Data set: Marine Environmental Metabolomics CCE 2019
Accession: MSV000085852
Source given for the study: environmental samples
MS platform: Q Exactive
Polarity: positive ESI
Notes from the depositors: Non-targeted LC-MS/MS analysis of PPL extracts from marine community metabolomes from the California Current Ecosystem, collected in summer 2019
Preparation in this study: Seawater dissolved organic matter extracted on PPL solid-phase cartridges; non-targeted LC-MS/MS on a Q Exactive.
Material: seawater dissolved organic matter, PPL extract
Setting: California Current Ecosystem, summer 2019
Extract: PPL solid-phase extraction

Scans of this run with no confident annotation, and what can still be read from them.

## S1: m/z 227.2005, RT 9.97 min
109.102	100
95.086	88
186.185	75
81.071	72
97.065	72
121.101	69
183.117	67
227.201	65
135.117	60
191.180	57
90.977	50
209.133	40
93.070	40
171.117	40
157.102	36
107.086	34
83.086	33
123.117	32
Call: Likely formula C14H26O2 ([M+H]+, ion C14H27O2+).
Chance of each structure for C14H26O2 [M+H]+: 14-hydroxytetradec-9-en-2-one, CC(=O)CCCCCCC=CCCCCO 0.12; something else 0.88
Peaks: 227.201 C14H27O2+ precursor; 191.180 C14H23+ (2 H2O lost); 123.117 C9H15+; 121.101 C9H13+; 109.102 C8H13+; 107.086 C8H11+; 97.065 C6H9O+; 95.086 C7H11+; 93.070 C7H9+; 83.086 C6H11+; 81.071 C6H9+

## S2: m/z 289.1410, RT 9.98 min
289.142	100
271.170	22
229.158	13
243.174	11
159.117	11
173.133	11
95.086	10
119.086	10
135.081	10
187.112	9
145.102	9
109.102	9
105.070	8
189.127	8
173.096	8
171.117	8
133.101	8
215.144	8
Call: Likely formula C15H22O4 ([M+Na]+, ion C15H22NaO4+).
Peaks: 289.142 C15H22NaO4+ precursor; 215.144 C15H19O+ (H3NaO3 lost); 189.127 C13H17O+; 187.112 C13H15O+; 173.133 C13H17+; 173.096 C12H13O+; 171.117 C13H15+; 159.117 C12H15+; 145.102 C11H13+; 135.081 C9H11O+; 133.101 C10H13+; 119.086 C9H11+; 109.102 C8H13+; 105.070 C8H9+; 95.086 C7H11+

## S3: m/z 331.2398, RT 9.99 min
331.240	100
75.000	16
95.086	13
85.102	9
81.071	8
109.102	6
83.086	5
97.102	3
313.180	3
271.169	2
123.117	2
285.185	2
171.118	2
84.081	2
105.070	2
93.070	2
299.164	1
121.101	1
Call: Small ions: 171.118 C13H15+, 123.117 C9H15+, 121.101 C9H13+, 109.102 C8H13+, 105.070 C8H9+, 97.102 C7H13+, 95.086 C7H11+, 93.070 C7H9+, 85.102 C6H13+, 84.081 C5H10N+, 83.086 C6H11+, 81.071 C6H9+.

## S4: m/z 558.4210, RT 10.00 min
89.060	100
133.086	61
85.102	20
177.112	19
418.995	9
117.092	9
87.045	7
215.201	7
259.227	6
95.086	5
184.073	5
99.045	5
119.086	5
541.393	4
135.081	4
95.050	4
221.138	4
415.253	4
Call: [M+NH4]+ of C27H56O10; best candidate, uncertain: CCCCCCCCCOCCOCCOCCOCCOCCOCCOCCOCCOCCO. Class: Organooxygen compounds.
Chance of each structure for C27H56O10 [M+NH4]+: CCCCCCCCCOCCOCCOCCOCCOCCOCCOCCOCCOCCO 0.67; something else 0.33
Peaks: 259.227 C15H31O3+; 215.201 C13H27O2+; 177.112 C8H17O4+; 135.081 C9H11O+; 133.086 C6H13O3+; 119.086 C9H11+; 117.092 C6H13O2+; 99.045 C5H7O2+; 95.086 C7H11+; 95.050 C6H7O+; 89.060 C4H9O2+; 87.045 C4H7O2+; 85.102 C6H13+

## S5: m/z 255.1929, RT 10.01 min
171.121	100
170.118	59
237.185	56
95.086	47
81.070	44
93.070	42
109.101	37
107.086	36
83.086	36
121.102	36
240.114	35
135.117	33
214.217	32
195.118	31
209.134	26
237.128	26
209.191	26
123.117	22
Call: Best ion formula, uncertain: C15H27O3+.
Peaks: 237.185 C15H25O2+ (H2O lost); 209.191 C14H25O+ (CH2O2 lost); 135.117 C10H15+; 123.117 C9H15+; 121.102 C9H13+; 109.101 C8H13+; 107.086 C8H11+; 95.086 C7H11+; 93.070 C7H9+; 83.086 C6H11+; 81.070 C6H9+

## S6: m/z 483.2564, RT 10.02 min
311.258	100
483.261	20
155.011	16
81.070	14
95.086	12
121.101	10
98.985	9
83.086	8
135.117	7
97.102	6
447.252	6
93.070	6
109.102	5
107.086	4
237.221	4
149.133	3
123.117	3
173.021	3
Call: Best ion formula, uncertain: C23H40NaO9+. A better scan would help confirm this.
Peaks: 483.261 C23H40NaO9+ precursor; 311.258 C19H35O3+; 135.117 C10H15+; 121.101 C9H13+; 109.102 C8H13+; 107.086 C8H11+; 97.102 C7H13+; 95.086 C7H11+; 93.070 C7H9+; 83.086 C6H11+; 81.070 C6H9+

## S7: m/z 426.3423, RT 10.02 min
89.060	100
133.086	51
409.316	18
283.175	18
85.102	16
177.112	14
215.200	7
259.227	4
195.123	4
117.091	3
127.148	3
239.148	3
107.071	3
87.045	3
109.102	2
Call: [M+NH4]+ of C21H44O7; best candidate, uncertain: CCCCCCCCCOCCOCCOCCOCCOCCOCCO.
Chance of each structure for C21H44O7 [M+NH4]+: CCCCCCCCCOCCOCCOCCOCCOCCOCCO 0.66; something else 0.34
Peaks: 409.316 C21H45O7+ (NH3 lost); 283.175 C12H27O7+; 215.200 C13H27O2+; 177.112 C8H17O4+; 133.086 C6H13O3+; 89.060 C4H9O2+; 85.102 C6H13+

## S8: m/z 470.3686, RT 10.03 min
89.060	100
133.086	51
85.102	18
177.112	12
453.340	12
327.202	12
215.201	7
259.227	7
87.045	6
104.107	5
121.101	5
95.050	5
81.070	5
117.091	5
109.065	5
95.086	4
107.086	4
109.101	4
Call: [M+NH4]+ of C23H48O8; best candidate, uncertain: CCCCCCCCCOCCOCCOCCOCCOCCOCCOCCO. Class: Organooxygen compounds.
Chance of each structure for C23H48O8 [M+NH4]+: CCCCCCCCCOCCOCCOCCOCCOCCOCCOCCO 0.59; something else 0.41
Peaks: 327.202 C14H31O8+; 215.201 C13H27O2+; 177.112 C8H17O4+; 133.086 C6H13O3+; 121.101 C9H13+; 117.091 C6H13O2+; 109.101 C8H13+; 109.065 C7H9O+; 107.086 C8H11+; 95.086 C7H11+; 95.050 C6H7O+; 89.060 C4H9O2+; 87.045 C4H7O2+; 85.102 C6H13+; 81.070 C6H9+

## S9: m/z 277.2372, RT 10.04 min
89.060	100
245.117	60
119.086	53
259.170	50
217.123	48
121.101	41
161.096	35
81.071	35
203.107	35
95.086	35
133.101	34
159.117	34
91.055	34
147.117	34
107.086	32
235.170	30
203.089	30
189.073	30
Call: Likely formula C15H32O4 ([M+H]+, ion C15H33O4+).

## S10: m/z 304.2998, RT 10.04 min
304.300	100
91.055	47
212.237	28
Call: Benzododecinium, CCCCCCCCCCCC[N+](C)(C)Cc1ccccc1 or a close isomer (C21H38N, [M]+). Class: Benzene and substituted derivatives.
Chance of each structure for C21H38N [M]+: Benzododecinium, CCCCCCCCCCCC[N+](C)(C)Cc1ccccc1 0.97; something else 0.03
Peaks: 304.300 C21H38N+ precursor; 212.237 C14H30N+ (C7H8 lost); 91.055 C7H7+

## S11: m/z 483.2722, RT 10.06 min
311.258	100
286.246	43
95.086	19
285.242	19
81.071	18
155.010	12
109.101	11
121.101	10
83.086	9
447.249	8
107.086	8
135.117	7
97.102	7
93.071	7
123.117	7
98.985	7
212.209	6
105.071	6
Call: Likely formula C22H43O9P ([M+H]+, ion C22H44O9P+). Class: Glycerophospholipids.
Peaks: 311.258 C19H35O3+; 155.010 C3H8O5P+; 135.117 C10H15+; 123.117 C9H15+; 121.101 C9H13+; 109.101 C8H13+; 107.086 C8H11+; 105.071 C8H9+; 98.985 H4O4P+; 97.102 C7H13+; 95.086 C7H11+; 93.071 C7H9+; 83.086 C6H11+; 81.071 C6H9+

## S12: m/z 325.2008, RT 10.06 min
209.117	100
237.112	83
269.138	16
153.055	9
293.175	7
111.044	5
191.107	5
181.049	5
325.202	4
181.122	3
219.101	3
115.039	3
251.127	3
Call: Likely formula C18H28O5 ([M+H]+, ion C18H29O5+).
Peaks: 325.202 C18H29O5+ precursor; 293.175 C17H25O4+ (CH4O lost); 269.138 C14H21O5+ (C4H8 lost); 237.112 C13H17O4+ (C5H12O lost); 209.117 C12H17O3+; 191.107 C12H15O2+; 181.049 C9H9O4+; 153.055 C8H9O3+; 111.044 C6H7O2+

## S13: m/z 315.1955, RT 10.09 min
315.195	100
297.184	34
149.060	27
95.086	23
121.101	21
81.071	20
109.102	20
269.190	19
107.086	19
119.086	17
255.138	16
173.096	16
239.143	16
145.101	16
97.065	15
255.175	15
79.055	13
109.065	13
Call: Composition C20H27O3+; not identified further.
Peaks: 315.195 C20H27O3+ precursor; 269.190 C19H25O+ (CH2O2 lost); 255.175 C18H23O+ (C2H4O2 lost); 255.138 C17H19O2+ (C3H8O lost); 239.143 C17H19O+ (C3H8O2 lost); 173.096 C12H13O+; 149.060 C9H9O2+; 145.101 C11H13+; 121.101 C9H13+; 119.086 C9H11+; 109.102 C8H13+; 109.065 C7H9O+; 107.086 C8H11+; 97.065 C6H9O+; 95.086 C7H11+; 81.071 C6H9+; 79.055 C6H7+

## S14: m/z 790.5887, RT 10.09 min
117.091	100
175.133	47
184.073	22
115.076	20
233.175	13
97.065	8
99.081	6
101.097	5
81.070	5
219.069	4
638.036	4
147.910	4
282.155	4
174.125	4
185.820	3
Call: [M+NH4]+ of C39H80O14, probably CC(O)COC(C)COC(C)COC(C)COC(C)COC(C)COC(C)COC(C)COC(C)COC(C)COC(C)COC(C)COC(C)CO. Class: Organooxygen compounds.
Chance of each structure for C39H80O14 [M+NH4]+: CC(O)COC(C)COC(C)COC(C)COC(C)COC(C)COC(C)COC(C)COC(C)COC(C)COC(C)COC(C)COC(C)CO 0.74; something else 0.26
Peaks: 233.175 C12H25O4+; 184.073 C9H12O4+•; 175.133 C9H19O3+; 117.091 C6H13O2+; 115.076 C6H11O2+; 101.097 C6H13O+; 99.081 C6H11O+; 97.065 C6H9O+; 81.070 C6H9+

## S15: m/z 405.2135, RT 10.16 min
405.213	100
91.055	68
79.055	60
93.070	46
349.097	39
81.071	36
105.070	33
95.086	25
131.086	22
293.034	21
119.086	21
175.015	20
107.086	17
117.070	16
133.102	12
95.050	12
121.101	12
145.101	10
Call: Small ions: 145.101 C11H13+, 133.102 C10H13+, 131.086 C10H11+, 121.101 C9H13+, 119.086 C9H11+, 117.070 C9H9+, 107.086 C8H11+, 105.070 C8H9+, 95.086 C7H11+, 95.050 C6H7O+, 93.070 C7H9+, 91.055 C7H7+, 81.071 C6H9+, 79.055 C6H7+.
